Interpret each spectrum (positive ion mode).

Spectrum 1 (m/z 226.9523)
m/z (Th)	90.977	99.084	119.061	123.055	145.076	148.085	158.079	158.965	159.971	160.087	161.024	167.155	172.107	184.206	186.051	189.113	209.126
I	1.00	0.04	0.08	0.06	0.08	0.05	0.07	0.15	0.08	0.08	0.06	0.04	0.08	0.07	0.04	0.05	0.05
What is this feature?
Probably not a sample metabolite as such: salt cluster ion, C3HO4F3Na3+. A better scan would help confirm this. Confidence 0.95. RT 10.0 min.

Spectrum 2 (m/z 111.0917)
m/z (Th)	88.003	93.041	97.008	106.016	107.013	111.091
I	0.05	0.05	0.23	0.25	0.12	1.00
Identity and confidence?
Tentative composition C6H11N2+. RT 9.6 min.

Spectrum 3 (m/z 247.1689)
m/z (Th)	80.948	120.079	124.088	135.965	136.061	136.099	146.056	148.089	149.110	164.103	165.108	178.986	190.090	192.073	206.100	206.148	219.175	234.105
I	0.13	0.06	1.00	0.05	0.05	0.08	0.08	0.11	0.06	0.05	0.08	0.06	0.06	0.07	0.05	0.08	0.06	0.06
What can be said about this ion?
Composition C12H19N6+; not identified further. A better scan would help confirm this. Confidence 0.93. RT 9.6 min.
Fragment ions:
  124.088 = C6H10N3+
  136.061 = C5H6N5+

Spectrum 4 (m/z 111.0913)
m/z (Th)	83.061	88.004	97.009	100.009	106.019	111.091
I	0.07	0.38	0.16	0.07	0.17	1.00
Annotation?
Tentative composition C6H11N2+. RT 9.6 min.

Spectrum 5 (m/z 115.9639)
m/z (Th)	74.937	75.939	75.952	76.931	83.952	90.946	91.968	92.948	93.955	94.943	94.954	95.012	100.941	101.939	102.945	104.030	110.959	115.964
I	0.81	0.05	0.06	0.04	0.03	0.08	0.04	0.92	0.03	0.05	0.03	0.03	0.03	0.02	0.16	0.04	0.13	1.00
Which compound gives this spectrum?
Reads as inorganic or metal-containing ion. Confidence 0.80. RT 10.1 min.

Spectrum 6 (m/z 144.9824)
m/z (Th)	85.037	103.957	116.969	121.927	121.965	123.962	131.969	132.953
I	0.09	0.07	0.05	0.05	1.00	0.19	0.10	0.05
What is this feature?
Reads as inorganic or metal-containing ion. Confidence 0.80. RT 9.6 min.

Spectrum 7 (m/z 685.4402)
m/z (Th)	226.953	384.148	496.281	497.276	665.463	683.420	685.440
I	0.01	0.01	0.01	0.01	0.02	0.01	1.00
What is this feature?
Tentative composition C42H63NaO4P+. This ion alone may not settle the call. RT 9.9 min.

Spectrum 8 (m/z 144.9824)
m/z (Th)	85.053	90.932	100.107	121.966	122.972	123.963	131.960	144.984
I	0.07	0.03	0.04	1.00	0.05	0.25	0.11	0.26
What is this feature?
Reads as inorganic or metal-containing ion. Confidence 0.80. RT 9.6 min.

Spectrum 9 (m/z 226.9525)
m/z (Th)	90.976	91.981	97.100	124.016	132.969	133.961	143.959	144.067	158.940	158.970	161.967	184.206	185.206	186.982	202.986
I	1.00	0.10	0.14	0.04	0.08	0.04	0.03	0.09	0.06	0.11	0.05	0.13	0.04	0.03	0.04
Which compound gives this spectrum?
Probably not a sample metabolite as such: salt cluster ion, C3HO4F3Na3+. A better scan would help confirm this. Confidence 0.95. RT 9.8 min.

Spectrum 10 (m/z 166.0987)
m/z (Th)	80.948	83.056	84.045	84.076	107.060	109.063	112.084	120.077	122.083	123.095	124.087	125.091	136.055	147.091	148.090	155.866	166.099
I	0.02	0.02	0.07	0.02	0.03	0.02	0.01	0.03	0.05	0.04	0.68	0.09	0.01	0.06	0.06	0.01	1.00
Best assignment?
Tentative composition C8H12N3O+. Confidence 0.52. RT 9.7 min.
Candidates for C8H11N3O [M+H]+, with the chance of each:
  N-(4,6-dimethylpyrimidin-2-yl)acetamide, CC(=O)Nc1nc(C)cc(C)n1 (19%)
  not listed (81%)
Fragment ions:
  84.045 = C4H6NO+ loss of C4H6N2
  107.060 = C6H7N2+ loss of C2H5NO
  124.087 = C6H10N3+ loss of C2H2O
  166.099 = C8H12N3O+ (precursor)

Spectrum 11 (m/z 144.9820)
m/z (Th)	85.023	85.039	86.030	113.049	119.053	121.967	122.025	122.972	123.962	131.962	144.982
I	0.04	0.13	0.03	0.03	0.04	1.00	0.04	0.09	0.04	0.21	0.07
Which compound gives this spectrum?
Reads as inorganic or metal-containing ion. Confidence 0.80. RT 10.0 min.

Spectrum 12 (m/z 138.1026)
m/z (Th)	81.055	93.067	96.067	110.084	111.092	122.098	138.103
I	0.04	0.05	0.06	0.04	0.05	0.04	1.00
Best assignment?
Likely formula C7H11N3 ([M+H]+, ion C7H12N3+). Confidence 0.86. RT 10.0 min.
Candidates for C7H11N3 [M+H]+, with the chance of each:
  2,4,6-triaminotoluene, Cc1c(N)cc(N)cc1N (18%)
  1,2-diazabicyclo[3.2.1]octane-8-carbonitrile, N#CC1C2CCNN1CC2 (5%)
  1-ethyl-3-methyl-2H-imidazole-2-carbonitrile, CCN1C=CN(C)C1C#N (5%)
  not listed (72%)
Fragment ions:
  111.092 = C6H11N2+ loss of HCN
  138.103 = C7H12N3+ (precursor)

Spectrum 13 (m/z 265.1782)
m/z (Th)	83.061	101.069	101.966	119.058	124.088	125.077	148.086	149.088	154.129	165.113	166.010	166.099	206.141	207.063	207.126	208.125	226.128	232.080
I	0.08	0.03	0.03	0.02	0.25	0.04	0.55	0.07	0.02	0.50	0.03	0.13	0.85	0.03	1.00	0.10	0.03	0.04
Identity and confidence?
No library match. Formula: undetermined. RT 10.0 min.

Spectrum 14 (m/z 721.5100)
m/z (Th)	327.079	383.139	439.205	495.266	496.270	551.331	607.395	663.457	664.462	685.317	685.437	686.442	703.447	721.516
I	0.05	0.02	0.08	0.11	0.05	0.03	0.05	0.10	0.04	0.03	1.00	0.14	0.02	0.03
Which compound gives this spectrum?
Tentative composition C44H70N2O4P+. This ion alone may not settle the call. Some main peaks are unassigned, so the spectrum may be mixed. RT 9.9 min.

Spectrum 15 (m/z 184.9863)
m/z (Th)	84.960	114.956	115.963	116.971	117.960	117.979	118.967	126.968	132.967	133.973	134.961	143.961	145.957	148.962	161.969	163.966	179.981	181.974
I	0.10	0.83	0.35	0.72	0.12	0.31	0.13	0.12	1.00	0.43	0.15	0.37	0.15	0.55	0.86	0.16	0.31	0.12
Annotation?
Reads as inorganic or metal-containing ion. Confidence 0.80. RT 10.1 min.

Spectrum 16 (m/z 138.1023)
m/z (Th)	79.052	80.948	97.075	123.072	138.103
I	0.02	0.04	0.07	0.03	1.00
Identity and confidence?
Tentative composition C7H12N3+. RT 10.0 min.

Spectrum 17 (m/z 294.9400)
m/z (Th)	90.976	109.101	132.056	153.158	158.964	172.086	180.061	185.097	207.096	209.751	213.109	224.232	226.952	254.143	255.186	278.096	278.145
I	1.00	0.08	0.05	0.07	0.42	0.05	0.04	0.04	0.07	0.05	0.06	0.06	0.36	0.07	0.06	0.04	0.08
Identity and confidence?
Reads as inorganic or metal-containing ion. Confidence 0.80. RT 10.0 min.

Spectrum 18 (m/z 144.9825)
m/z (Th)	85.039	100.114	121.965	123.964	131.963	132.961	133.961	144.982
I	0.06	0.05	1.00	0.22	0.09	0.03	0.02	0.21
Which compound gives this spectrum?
Reads as inorganic or metal-containing ion. A better scan would help confirm this. Confidence 0.78. RT 9.5 min.

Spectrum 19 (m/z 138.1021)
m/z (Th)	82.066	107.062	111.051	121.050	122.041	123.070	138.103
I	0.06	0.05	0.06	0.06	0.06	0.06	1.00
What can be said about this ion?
Composition C7H12N3+; not identified further. A better scan would help confirm this. RT 10.0 min.

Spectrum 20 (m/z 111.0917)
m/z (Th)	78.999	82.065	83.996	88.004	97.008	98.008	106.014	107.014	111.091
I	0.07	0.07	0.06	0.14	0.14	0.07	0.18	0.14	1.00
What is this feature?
Tentative composition C6H11N2+. RT 9.6 min.

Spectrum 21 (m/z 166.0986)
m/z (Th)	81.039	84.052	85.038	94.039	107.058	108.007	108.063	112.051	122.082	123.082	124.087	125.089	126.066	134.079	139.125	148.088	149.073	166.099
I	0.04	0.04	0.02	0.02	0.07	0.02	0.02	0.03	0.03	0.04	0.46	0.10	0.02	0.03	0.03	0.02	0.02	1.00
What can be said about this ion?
Likely formula C8H11N3O ([M+H]+, ion C8H12N3O+). A better scan would help confirm this. Confidence 0.77. RT 9.7 min.
Fragment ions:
  85.038 = C3H5N2O+ loss of C5H7N
  94.039 = C4H4N3+ loss of C4H8O
  112.051 = C4H6N3O+ loss of C4H6
  124.087 = C6H10N3+ loss of C2H2O
  126.066 = C5H8N3O+ loss of C3H4
  166.099 = C8H12N3O+ (precursor)

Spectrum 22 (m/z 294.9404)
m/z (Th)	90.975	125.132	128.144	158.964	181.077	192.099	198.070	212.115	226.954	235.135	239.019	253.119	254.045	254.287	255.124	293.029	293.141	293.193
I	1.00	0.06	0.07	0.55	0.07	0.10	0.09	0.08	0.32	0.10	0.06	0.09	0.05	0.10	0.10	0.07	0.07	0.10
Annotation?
Reads as inorganic or metal-containing ion. Confidence 0.80. RT 9.9 min.

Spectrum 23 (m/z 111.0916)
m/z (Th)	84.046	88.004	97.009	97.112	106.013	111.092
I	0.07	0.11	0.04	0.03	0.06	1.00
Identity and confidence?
Tentative composition C6H11N2+. RT 9.5 min.

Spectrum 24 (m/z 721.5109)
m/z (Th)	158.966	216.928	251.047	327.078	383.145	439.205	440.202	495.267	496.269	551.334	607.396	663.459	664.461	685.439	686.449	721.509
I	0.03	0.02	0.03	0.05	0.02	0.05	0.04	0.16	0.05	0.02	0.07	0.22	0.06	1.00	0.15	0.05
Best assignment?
Tentative composition C44H70N2O4P+. This ion alone may not settle the call. Some main peaks are unassigned, so the spectrum may be mixed. RT 9.9 min.

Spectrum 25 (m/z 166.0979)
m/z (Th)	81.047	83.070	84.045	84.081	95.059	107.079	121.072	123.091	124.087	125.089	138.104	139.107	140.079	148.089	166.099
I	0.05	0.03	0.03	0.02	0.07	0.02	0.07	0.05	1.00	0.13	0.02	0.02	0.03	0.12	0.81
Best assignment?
Likely formula C8H11N3O ([M+H]+, ion C8H12N3O+). A better scan would help confirm this. Confidence 0.83. RT 9.7 min.
Candidates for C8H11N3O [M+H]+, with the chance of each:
  N-(2,5-dimethylpyrimidin-4-yl)acetamide, CC(=O)Nc1nc(C)ncc1C (in silico) (8%)
  CC(=O)Nc1cnc(C)nc1C (in silico) (4%)
  CC(=O)Nc1nc(C)cnc1C (in silico) (3%)
  not listed (85%)
Fragment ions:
  123.091 = C7H11N2+ loss of HNCO
  124.087 = C6H10N3+ loss of C2H2O
  166.099 = C8H12N3O+ (precursor)

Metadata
Mass spectrometer: maXis 4G
Study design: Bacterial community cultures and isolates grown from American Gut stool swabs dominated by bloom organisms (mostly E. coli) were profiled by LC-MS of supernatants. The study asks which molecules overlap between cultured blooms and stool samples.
Run type: blank
Title: AMG Bloom Attack
